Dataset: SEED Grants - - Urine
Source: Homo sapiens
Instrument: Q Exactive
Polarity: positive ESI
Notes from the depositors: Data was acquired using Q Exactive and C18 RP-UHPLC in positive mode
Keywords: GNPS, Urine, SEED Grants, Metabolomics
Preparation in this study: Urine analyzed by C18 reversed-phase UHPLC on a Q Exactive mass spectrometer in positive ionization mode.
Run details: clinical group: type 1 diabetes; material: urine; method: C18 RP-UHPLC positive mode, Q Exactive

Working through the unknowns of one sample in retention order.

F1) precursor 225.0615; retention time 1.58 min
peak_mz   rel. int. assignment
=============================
61.011    379       C2H5S+
61.040    168
71.049    703       C4H7O+
91.054    205       C7H7+
95.049    231       C6H7O+
113.060   1000      C6H9O2+
115.058   422       C6H11S+
130.050   208
143.053   212       C7H11OS+
161.063   203       C7H13O2S+
Best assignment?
C8H17O3S2+; most likely C8H16O3S2 as [M+H]+. No structure assigned.

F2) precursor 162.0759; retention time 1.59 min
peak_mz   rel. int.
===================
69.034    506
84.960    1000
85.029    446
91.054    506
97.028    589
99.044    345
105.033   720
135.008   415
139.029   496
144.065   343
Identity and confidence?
Ion formula C6H12NO4+; adduct and structure open.

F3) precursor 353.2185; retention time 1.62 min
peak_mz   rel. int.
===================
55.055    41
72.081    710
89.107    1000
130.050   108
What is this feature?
Small ions: 130.050 C5H8NO3+, 89.107 C4H13N2+, 72.081 C4H10N+. Tentative formulas, best first: C17H29N4O4+ 0.43. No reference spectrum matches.

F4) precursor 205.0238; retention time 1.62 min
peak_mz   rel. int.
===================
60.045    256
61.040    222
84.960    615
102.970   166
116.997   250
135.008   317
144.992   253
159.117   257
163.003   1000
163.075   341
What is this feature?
Likely calcium adduct ion: CaC3H9N4O4+.

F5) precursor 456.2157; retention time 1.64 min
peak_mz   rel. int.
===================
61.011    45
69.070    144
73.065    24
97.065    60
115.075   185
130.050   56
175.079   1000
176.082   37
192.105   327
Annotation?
Tentative formulas, best first: C21H34N3O6S+ 0.68. Top candidate: [M+H]+ of C21H33N3O6S. If C21H34N3O6S+: fragments: 192.105 C8H18NO2S+, 175.079 C8H15O2S+, 130.050 C5H8NO3+, 115.075 C6H11O2+, 97.065 C6H9O+, 69.070 C5H9+, 61.011 C2H5S+. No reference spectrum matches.

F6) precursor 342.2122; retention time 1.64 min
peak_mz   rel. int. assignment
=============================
85.028    702       C4H5O2+
87.044    366       C4H7O2+
89.060    593       C4H9O2+
103.039   999       C4H7O3+
133.086   367       C6H13O3+
142.086   321
162.076   1000      C6H12NO4+
283.165   339
297.153   726       C12H25O8+
306.118   339
Identity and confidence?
Best ion formula, uncertain: C14H32NO8+. A better scan would help confirm this.

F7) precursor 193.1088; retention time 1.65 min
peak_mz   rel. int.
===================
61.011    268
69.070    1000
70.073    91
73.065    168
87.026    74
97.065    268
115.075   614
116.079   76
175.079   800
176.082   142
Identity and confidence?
Ion formula C8H18NO2S+; adduct and structure open. What was isolated is the M+1 isotope of that ion.

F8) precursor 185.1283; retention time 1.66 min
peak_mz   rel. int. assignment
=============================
84.960    183
85.028    88        C4H5O2+
86.096    159       C5H12N+
98.060    95        C5H8NO+
121.065   101       C8H9O+
125.107   242       C7H13N2+
126.091   1000      C7H12NO+
143.118   132       C7H15N2O+
163.003   128
185.128   226       C9H17N2O2+ precursor
Which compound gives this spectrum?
C9H17N2O2+; most likely C9H16N2O2 as [M+H]+. No structure assigned.
Candidates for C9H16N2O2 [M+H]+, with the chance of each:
  N-[3-(2-oxopyrrolidin-1-yl)propyl]acetamide, CC(=O)NCCCN1CCCC1=O, p=0.46
  other, p=0.54
